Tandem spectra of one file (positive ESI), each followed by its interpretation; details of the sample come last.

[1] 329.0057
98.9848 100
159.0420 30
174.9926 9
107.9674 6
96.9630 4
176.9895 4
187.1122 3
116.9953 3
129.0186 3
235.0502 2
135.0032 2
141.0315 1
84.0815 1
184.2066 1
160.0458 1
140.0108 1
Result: Tentative composition C9H19Cl3O4P+. What was isolated is the M+2 isotope of that ion. Observed at 15.8 min. CE 27.5.

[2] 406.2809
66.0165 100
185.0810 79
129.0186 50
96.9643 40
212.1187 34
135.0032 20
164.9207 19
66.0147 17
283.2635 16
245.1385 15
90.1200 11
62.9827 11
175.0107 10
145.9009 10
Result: The ion is C20H40NO7+. This scan alone may not settle the call. Some main peaks are unassigned, so the spectrum may be mixed. Observed at 15.8 min. CE 27.5.

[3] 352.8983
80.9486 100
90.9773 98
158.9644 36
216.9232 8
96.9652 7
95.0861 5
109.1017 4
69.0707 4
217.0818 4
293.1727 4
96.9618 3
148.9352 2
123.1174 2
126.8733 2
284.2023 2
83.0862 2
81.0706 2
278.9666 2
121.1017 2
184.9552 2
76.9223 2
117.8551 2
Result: Reads as inorganic or metal-containing ion. Observed at 15.8 min. CE 27.5.

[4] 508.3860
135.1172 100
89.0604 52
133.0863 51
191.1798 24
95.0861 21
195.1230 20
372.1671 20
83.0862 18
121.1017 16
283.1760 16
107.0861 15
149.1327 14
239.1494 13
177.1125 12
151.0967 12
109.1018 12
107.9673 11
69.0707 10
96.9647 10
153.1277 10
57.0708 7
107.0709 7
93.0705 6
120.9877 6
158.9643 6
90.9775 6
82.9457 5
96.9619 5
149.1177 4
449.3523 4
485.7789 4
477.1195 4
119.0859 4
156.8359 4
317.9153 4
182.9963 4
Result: C26H54NO8+; most likely C26H50O8 as [M+NH4]+. No structure assigned. Observed at 15.8 min. CE 27.5.
Assigned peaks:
- 283.1760: C12H27O7+
- 239.1494: C10H23O6+
- 195.1230: C8H19O5+
- 191.1798: C14H23+
- 177.1125: C8H17O4+
- 153.1277: C10H17O+
- 151.0967: C6H15O4+
- 149.1327: C11H17+
- 149.1177: C7H17O3+
- 135.1172: C10H15+
- 133.0863: C6H13O3+
- 121.1017: C9H13+
- 109.1018: C8H13+
- 107.0861: C8H11+
- 107.0709: C4H11O3+
- 95.0861: C7H11+
- 93.0705: C7H9+
- 89.0604: C4H9O2+
- 83.0862: C6H11+
- 69.0707: C5H9+
- 57.0708: C4H9+

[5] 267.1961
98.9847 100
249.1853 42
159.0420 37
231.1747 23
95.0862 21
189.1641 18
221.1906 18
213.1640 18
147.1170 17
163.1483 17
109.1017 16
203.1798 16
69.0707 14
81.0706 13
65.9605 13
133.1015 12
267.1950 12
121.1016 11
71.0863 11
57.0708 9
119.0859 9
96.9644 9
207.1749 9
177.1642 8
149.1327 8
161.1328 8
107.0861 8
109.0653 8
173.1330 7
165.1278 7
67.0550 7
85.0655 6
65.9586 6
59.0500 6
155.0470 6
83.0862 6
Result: The ion is C16H27O3+. Observed at 15.8 min. CE 27.5.
Assigned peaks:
- 267.1950: C16H27O3+ precursor
- 249.1853: C16H25O2+ loss of H2O
- 231.1747: C16H23O+ loss of 2 H2O
- 221.1906: C15H25O+ loss of CH2O2
- 213.1640: C16H21+ loss of 3 H2O
- 207.1749: C14H23O+ loss of C2H4O2
- 203.1798: C15H23+ loss of CH2O2 + H2O
- 189.1641: C14H21+ loss of C2H6O3
- 177.1642: C13H21+ loss of C3H6O3
- 173.1330: C13H17+ loss of C3H10O3
- 165.1278: C11H17O+
- 163.1483: C12H19+
- 161.1328: C12H17+
- 149.1327: C11H17+
- 147.1170: C11H15+
- 133.1015: C10H13+
- 121.1016: C9H13+
- 119.0859: C9H11+
- 109.1017: C8H13+
- 109.0653: C7H9O+
- 107.0861: C8H11+
- 95.0862: C7H11+
- 85.0655: C5H9O+
- 83.0862: C6H11+
- 81.0706: C6H9+
- 71.0863: C5H11+
- 69.0707: C5H9+
- 67.0550: C5H7+
- 59.0500: C3H7O+
- 57.0708: C4H9+

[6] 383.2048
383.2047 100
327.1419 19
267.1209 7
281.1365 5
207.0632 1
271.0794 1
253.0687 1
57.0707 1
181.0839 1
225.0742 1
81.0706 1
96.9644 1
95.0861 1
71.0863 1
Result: Likely Tributyl citrate, CCCCOC(=O)CC(O)(CC(=O)OCCCC)C(=O)OCCCC (C18H32O7, [M+Na]+). Observed at 15.8 min. CE 27.5.
Possible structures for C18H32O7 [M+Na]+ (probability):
- 0.89 Tributyl citrate, CCCCOC(=O)CC(O)(CC(=O)OCCCC)C(=O)OCCCC
- 0.06 tris(2-methylpropyl) 2-hydroxypropane-1,2,3-tricarboxylate, CC(C)COC(=O)CC(O)(CC(=O)OCC(C)C)C(=O)OCC(C)C
- 0.05 other
Assigned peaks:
- 383.2047: C18H32NaO7+ precursor
- 327.1419: C14H24NaO7+ loss of C4H8
- 281.1365: C13H22NaO5+
- 271.0794: C10H16NaO7+
- 267.1209: C12H20NaO5+
- 253.0687: C10H14NaO6+
- 207.0632: C9H12NaO4+
- 57.0707: C4H9+

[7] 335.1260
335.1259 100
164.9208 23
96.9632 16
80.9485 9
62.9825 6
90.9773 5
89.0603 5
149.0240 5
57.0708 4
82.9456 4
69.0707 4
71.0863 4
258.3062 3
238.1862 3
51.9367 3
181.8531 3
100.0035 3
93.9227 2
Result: The ion is C19H20NaO4+. Another ion of the same compound would help confirm this. Observed at 15.8 min. CE 27.5.

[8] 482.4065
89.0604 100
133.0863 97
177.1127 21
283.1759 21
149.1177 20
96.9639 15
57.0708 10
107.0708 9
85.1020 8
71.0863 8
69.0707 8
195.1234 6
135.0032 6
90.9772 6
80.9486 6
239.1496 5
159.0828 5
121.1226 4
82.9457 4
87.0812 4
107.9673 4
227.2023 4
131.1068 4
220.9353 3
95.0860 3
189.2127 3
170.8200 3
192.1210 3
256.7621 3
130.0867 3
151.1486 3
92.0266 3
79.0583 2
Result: C25H56NO7+; most likely C25H52O7 as [M+NH4]+. No structure assigned. Observed at 15.8 min. CE 27.5.
Possible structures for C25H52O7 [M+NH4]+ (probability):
- 0.24 CCCCCCCCCCCCCOCCOCCOCCOCCOCCOCCO
- 0.08 CCCCCCCCCCCC(C)OCCOCCOCCOCCOCCOCCO (in silico)
- 0.68 other
Assigned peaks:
- 283.1759: C12H27O7+
- 239.1496: C10H23O6+
- 195.1234: C8H19O5+
- 149.1177: C7H17O3+
- 107.0708: C4H11O3+
- 85.1020: C6H13+
- 71.0863: C5H11+
- 69.0707: C5H9+
- 57.0708: C4H9+

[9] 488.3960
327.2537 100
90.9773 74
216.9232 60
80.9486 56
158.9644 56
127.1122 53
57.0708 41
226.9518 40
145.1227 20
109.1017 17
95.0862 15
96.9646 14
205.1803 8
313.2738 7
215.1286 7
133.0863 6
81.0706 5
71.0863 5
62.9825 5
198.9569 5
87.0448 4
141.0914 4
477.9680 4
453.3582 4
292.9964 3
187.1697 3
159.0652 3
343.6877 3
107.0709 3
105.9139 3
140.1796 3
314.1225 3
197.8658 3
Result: Tentative composition C27H54NO6+. The spectrum may be mixed. Observed at 15.8 min. CE 27.5.

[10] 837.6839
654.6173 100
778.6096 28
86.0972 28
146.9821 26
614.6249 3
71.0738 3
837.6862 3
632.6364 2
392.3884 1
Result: Likely the lipid SM 42:1;O2 (C47H95N2O6P, [M+Na]+). Observed at 15.9 min. CE 27.5.
Assigned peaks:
- 837.6862: C47H95N2NaO6P+ precursor
- 778.6096: C44H86NNaO6P+ loss of C3H9N
- 654.6173: C42H81NNaO2+
- 146.9821: C2H5NaO4P+
- 86.0972: C5H12N+

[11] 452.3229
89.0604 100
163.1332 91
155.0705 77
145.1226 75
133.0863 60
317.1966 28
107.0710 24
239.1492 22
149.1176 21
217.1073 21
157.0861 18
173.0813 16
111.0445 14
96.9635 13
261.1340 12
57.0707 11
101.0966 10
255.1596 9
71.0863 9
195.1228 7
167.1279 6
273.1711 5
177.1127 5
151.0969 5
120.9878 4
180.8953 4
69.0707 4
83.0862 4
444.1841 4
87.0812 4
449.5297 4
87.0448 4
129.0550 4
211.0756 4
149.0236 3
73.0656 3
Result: Likely Bis[2-(2-butoxyethoxy)ethyl] hexandioate, CCCCOCCOCCOC(=O)CCCCC(=O)OCCOCCOCCCC (C22H42O8, [M+NH4]+). Observed at 15.9 min. CE 27.5.
Possible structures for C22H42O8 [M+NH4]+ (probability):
- 0.72 Bis[2-(2-butoxyethoxy)ethyl] hexandioate, CCCCOCCOCCOC(=O)CCCCC(=O)OCCOCCOCCCC
- 0.28 other
Assigned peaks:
- 239.1492: C10H23O6+
- 217.1073: C10H17O5+
- 195.1228: C8H19O5+
- 177.1127: C8H17O4+
- 173.0813: C8H13O4+
- 163.1332: C8H19O3+
- 157.0861: C8H13O3+
- 155.0705: C8H11O3+
- 151.0969: C6H15O4+
- 149.1176: C7H17O3+
- 145.1226: C8H17O2+
- 133.0863: C6H13O3+
- 111.0445: C6H7O2+
- 107.0710: C4H11O3+
- 101.0966: C6H13O+
- 89.0604: C4H9O2+
- 71.0863: C5H11+
- 69.0707: C5H9+
- 57.0707: C4H9+

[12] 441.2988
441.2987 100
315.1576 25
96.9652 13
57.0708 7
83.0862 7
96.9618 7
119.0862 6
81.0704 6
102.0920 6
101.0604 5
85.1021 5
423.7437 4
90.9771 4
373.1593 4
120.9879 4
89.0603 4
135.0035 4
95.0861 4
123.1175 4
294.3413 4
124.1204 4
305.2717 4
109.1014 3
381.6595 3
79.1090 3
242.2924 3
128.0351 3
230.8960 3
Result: Tentative composition C26H42NaO4+. Class: Benzene and substituted derivatives. Observed at 15.9 min. CE 27.5.
Possible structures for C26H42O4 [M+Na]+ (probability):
- 0.35 Diisononyl phthalate, CC(C)CCCCCCOC(=O)c1ccccc1C(=O)OCCCCCCC(C)C
- 0.04 Bis(3,5,5-trimethylhexyl) phthalate, CC(CCOC(=O)c1ccccc1C(=O)OCCC(C)CC(C)(C)C)CC(C)(C)C
- 0.04 bis(2-ethylheptyl) benzene-1,2-dicarboxylate, CCCCCC(CC)COC(=O)c1ccccc1C(=O)OCC(CC)CCCCC
- 0.57 other
Assigned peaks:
- 441.2987: C26H42NaO4+ precursor
- 315.1576: C17H24NaO4+
- 123.1175: C9H15+
- 119.0862: C9H11+
- 109.1014: C8H13+
- 101.0604: C5H9O2+
- 95.0861: C7H11+
- 85.1021: C6H13+
- 83.0862: C6H11+
- 81.0704: C6H9+
- 57.0708: C4H9+

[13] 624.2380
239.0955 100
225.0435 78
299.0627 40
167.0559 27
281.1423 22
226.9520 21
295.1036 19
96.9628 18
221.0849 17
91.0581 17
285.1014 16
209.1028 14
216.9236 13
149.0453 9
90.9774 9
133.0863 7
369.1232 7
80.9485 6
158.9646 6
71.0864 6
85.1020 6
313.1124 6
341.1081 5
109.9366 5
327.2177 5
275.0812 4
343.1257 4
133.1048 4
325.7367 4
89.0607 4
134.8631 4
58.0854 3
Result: Reads as siloxane background ion. Observed at 15.9 min. CE 27.5.

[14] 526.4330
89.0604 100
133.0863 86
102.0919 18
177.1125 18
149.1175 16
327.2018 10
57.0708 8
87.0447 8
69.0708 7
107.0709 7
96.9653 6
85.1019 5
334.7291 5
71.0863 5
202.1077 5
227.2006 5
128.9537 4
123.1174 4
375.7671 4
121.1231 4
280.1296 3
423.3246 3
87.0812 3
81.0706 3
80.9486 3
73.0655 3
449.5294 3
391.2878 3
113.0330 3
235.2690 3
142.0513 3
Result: C27H60NO8+; most likely C27H56O8 as [M+NH4]+. No structure assigned. Class: Organooxygen compounds. Observed at 15.9 min. CE 27.5.
Possible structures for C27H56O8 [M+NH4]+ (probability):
- 0.23 CCCCCCCCCCCCCOCCOCCOCCOCCOCCOCCOCCO
- 0.07 CC(C)CCCCCCCCCCOCCOCCOCCOCCOCCOCCOCCO
- 0.04 CCCCCCCCCCCC(C)OCCOCCOCCOCCOCCOCCOCCO (in silico)
- 0.66 other
Assigned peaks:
- 327.2018: C14H31O8+
- 227.2006: C14H27O2+
- 202.1077: C9H16NO4+
- 149.1175: C7H17O3+
- 123.1174: C9H15+
- 107.0709: C4H11O3+
- 87.0447: C4H7O2+
- 85.1019: C6H13+
- 71.0863: C5H11+
- 69.0708: C5H9+
- 57.0708: C4H9+

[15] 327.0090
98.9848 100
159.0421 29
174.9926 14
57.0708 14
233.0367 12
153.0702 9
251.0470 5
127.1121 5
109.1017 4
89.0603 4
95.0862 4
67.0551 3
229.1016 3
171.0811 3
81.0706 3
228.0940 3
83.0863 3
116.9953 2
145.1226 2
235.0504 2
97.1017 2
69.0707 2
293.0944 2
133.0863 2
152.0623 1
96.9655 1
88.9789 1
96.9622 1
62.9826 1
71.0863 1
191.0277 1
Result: Tentative composition C9H19Cl3O4P+. The spectrum may be mixed. Observed at 16.0 min. CE 27.5.

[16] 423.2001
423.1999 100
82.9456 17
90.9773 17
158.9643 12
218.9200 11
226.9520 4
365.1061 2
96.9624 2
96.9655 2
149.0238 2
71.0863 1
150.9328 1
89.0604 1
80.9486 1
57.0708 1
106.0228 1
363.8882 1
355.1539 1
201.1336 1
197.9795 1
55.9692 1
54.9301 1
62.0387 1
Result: The ion is C20H32NaO8+. Another ion of the same compound would help confirm this. Observed at 16.0 min. CE 27.5.

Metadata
Organism or sample type: Homo sapiens
Instrument: Thermo Q Exactive Orbitrap
Run details: clinical group: healthy; material: adipose tissue; extract: acetonitrile phase (polar lipids); chromatography: Reversed phase; Thermo Accucore C18 (150 x 2.1mm,2.6um); sample source: Gluteal WAT; extraction phase: ACN
Project: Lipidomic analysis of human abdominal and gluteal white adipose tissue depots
